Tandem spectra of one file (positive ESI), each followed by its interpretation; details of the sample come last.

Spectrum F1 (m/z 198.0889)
strong (>30%): 100.1126 [C6H14N+ (loss of H3PO4)] 95.0609
medium (5-30%): 198.0886 [C6H17NO4P+ precursor] 154.1340 152.0381 137.0461 72.0815 [C4H10N+ (loss of C2H7O4P)] 62.0608 [C2H8NO+ (loss of C4H9O3P)] 60.0816 [C3H10N+ (loss of C3H7O4P)]
weak (<5%): 181.0584 153.0640 139.0158 138.0531 138.0221 110.0717 108.0117 86.0970 85.0292 70.0659 68.0502
What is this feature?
Tentative composition C6H17NO4P+. This scan alone may not settle the call. Estimated probability 0.89. Observed at 24 s.
Possible structures for C6H16NO4P [M+H]+ (probability): 2-[hydroxy(methoxy)phosphoryl]oxyethyl-trimethylazanium, COP(=O)([O-])OCC[N+](C)(C)C: 14% | none of these: 86%

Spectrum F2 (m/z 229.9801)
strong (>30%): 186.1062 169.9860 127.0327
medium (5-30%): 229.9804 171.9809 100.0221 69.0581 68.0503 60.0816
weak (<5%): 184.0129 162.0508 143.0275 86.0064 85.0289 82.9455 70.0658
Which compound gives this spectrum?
No annotation. Observed at 19 s.

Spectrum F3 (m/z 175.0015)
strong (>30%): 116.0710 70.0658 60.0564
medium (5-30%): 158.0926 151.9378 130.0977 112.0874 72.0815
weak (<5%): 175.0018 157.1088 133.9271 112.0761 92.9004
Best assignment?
No annotation. Observed at 26 s.

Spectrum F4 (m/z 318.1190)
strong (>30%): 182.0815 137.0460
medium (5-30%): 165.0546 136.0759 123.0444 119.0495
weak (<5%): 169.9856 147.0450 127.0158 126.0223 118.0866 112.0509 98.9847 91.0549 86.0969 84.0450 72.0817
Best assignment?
Fragments with one fitting formula: 123.0444 C7H7O2+. Observed at 24 s.

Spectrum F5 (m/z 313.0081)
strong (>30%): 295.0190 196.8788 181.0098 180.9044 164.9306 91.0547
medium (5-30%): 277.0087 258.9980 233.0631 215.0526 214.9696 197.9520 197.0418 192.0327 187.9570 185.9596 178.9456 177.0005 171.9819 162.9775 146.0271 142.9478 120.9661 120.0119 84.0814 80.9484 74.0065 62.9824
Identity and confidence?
Probably not a sample metabolite as such: iron adduct ion, FeC14H13N2OS+. Estimated probability 0.61. Observed at 23 s.

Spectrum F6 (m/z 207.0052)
strong (>30%): 109.0288 [C6H5O2+ (loss of H3PO4)] 81.0341 [C5H5O+ (loss of CH3O5P)]
medium (5-30%): 207.0042 [C6H8O6P+ precursor] 188.9250 142.0781 127.0391 [C6H7O3+ (loss of HPO3)] 125.0154 99.0444 [C5H7O2+ (loss of CHO4P)] 98.9847 [H4O4P+ (loss of C6H4O2)] 95.0861 87.0331 85.0290 [C4H5O2+ (loss of C2H3O4P)] 53.0394 [C4H5+ (loss of C2H3O6P)]
weak (<5%): 184.0125 179.0617 170.9140 147.9855 146.9819 138.9946 133.1013 105.0703 101.0240 91.0549 88.0366 81.0705 80.9486 67.0550 [C5H7+ (loss of CHO6P)] 62.9824
Which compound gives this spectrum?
Tentative composition C6H8O6P+. This ion alone may not settle the call. Estimated probability 0.67. Observed at 25 s.

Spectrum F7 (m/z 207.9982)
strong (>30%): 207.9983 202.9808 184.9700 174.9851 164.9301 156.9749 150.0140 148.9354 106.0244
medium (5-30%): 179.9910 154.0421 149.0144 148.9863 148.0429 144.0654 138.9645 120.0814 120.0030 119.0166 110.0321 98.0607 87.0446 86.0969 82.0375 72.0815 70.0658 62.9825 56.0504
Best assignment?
Not annotated. Observed at 22 s.

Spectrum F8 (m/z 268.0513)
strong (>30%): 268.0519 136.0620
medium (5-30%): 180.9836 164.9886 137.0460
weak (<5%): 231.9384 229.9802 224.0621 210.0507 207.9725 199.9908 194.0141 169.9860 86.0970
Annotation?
Composition C9H15KN3O2S+; not identified further. This ion alone may not settle the call. Observed at 19 s.

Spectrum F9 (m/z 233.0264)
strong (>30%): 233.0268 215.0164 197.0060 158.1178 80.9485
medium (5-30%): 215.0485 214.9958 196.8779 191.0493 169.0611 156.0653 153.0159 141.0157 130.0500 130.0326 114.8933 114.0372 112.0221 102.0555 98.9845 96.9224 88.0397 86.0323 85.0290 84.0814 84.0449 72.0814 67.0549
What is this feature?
Losses from the precursor: H2O to 215.0164, 2 H2O to 197.0060. Observed at 23 s.

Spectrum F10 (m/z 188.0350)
strong (>30%): 188.0356 [C5H11NNaO3S+ precursor] 146.0602 142.0501 124.0369 [C4H7NNaO2+ (loss of CH4OS)] 100.0762 [C5H10NO+ (loss of HNaO2S)] 72.0815 [C4H10N+ (loss of CHNaO3S)]
medium (5-30%): 171.1496 164.9603 156.0404 144.0805 142.1230 142.0863 130.0864 128.0708 128.0343 118.0655 117.1025 114.0549 [C5H8NO2+ (loss of H3NaOS)] 98.9848 96.0448 [C5H6NO+ (loss of H5NaO2S)] 96.0062 [C2H3NNaO2+ (loss of C3H8OS)] 86.0970 86.0606 [C4H8NO+ (loss of CH3NaO2S)] 84.0814 [C5H10N+ (loss of HNaO3S)] 82.0658 [C5H8N+ (loss of H3NaO3S)] 82.0295 [C4H4NO+ (loss of CH7NaO2S)] 72.0450 [C3H6NO+ (loss of C2H5NaO2S)] 70.1004
Best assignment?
[M+Na]+ of C5H11NO3S; best candidate, uncertain: Methionine sulfoxide, C[S+]([O-])CCC(N)C(=O)O. This scan alone may not settle the call. Estimated probability 0.61. Observed at 24 s.
Possible structures for C5H11NO3S [M+Na]+ (probability): Methionine sulfoxide, C[S+]([O-])CCC(N)C(=O)O: 61% | none of these: 39%

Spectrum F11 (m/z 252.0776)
strong (>30%): 252.0777 [C9H15N3NaO2S+ precursor] 215.9648 208.0880 [C8H15N3NaS+ (loss of CO2)] 178.0412 [C6H9N3NaS+ (loss of C3H6O2)] 165.0096 [C5H6N2NaOS+ (loss of C4H9NO)] 149.0146 [C5H6N2NaS+ (loss of C4H9NO2)]
medium (5-30%): 214.0064 194.0223 193.9823 193.0043 [C6H6N2NaO2S+ (*C(Cc1cnc([S-])[nH]1)C(=O)O)] 192.0563 142.9483 116.0711 [C5H10NO2+ (loss of C4H5N2NaS)] 106.0507 84.0813 [C5H10N+ (loss of C4H5N2NaO2S)] 70.0658 [C4H8N+ (loss of C5H7N2NaO2S)]
weak (<5%): 192.0251 178.0091 170.0743 136.0620 135.1208 134.1179 126.0221 104.1074 [C5H14NO+ choline] 98.9193 96.9225 84.0450 [C4H6NO+ (loss of C5H9N2NaOS)] 60.0451 [C2H6NO+ (loss of C7H9N2NaOS)]
What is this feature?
Likely Ergothioneine, C[N+](C)(C)C(Cc1cnc([S-])[nH]1)C(=O)O (C9H15N3O2S, [M+Na]+). This ion alone may not settle the call. Estimated probability 0.72. Observed at 21 s.

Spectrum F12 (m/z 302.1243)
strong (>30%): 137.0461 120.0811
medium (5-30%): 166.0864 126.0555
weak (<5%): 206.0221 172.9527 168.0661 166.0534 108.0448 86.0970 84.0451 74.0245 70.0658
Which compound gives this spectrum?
Tentative formulas, best first: C14H24NO2S2+ (score 0.13, explains 77%). Fragments with one fitting formula: 126.0555 C6H8NO2+, 120.0811 C8H10N+. Often a marker: 120.0811 (phenylalanine immonium); isomers are possible. Observed at 27 s.

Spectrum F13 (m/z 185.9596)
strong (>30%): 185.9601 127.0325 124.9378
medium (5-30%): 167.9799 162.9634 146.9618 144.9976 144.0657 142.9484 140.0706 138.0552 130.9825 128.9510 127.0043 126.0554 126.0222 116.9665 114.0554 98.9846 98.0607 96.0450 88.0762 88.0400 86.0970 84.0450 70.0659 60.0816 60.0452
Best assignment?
Likely inorganic or metal-containing ion. This scan alone may not settle the call. Estimated probability 0.78. Observed at 25 s.

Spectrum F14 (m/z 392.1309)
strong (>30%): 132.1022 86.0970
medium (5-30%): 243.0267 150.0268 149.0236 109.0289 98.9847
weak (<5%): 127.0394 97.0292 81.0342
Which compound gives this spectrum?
Tentative formulas, best first: C17H23NNaO8+ (score 0.20, explains 88%). Fragments with one fitting formula: 109.0289 C6H5O2+, 86.0970 C5H12N+. Often a marker: 86.0970 (leucine or isoleucine immonium); isomers are possible. Observed at 27 s.

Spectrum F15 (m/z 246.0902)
strong (>30%): 246.0910 [C9H16N3O3S+ precursor] 202.1012 [C8H16N3OS+ (loss of CO2)] 143.0276 [C5H7N2OS+ (loss of C4H9NO2)] 125.0171 [C5H5N2S+ (loss of C4H11NO3)] 67.0424 60.0816 [C3H10N+ (loss of C6H6N2O3S)]
medium (5-30%): 184.0908 [C8H14N3S+ (loss of CH2O3)] 126.0249 98.0064 [C4H4NS+ (loss of C5H12N2O3)] 86.0969 [C5H12N+ (loss of C4H4N2O3S)]
weak (<5%): 187.0170 159.0227 114.0386 113.0351 [C4H5N2O2+ (loss of C5H11NOS)] 112.0509 100.0762 84.0814
Which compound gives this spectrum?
Tentatively C[N+](C)(C)C(Cc1cnc(SO)[nH]1)C(=O)O or a related isomer (C9H16N3O3S, [M]+). Estimated probability 0.51. Observed at 25 s.
Possible structures (probability): C[N+](C)(C)C(C(=O)[O-])C(O)c1c[nH]c(=S)[nH]1 as [M+H]+: 27% | C[N+](C)(C)C(Cc1cnc(SO)[nH]1)C(=O)O as [M]+: 21% | none of these: 52%

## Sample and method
Species: Mus musculus
Instrument: Q Exactive Plus
Study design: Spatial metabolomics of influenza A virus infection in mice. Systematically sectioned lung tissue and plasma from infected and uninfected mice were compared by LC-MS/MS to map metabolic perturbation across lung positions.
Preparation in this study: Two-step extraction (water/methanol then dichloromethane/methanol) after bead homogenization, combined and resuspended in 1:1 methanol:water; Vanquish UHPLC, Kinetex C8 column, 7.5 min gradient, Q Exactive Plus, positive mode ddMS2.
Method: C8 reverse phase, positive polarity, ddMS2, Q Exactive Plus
Treatment: uninfected control
Material: lung tissue
Extract: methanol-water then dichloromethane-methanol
Health: healthy
Latitude and longitude as deposited: 35.19 N, 97.44 W
Study: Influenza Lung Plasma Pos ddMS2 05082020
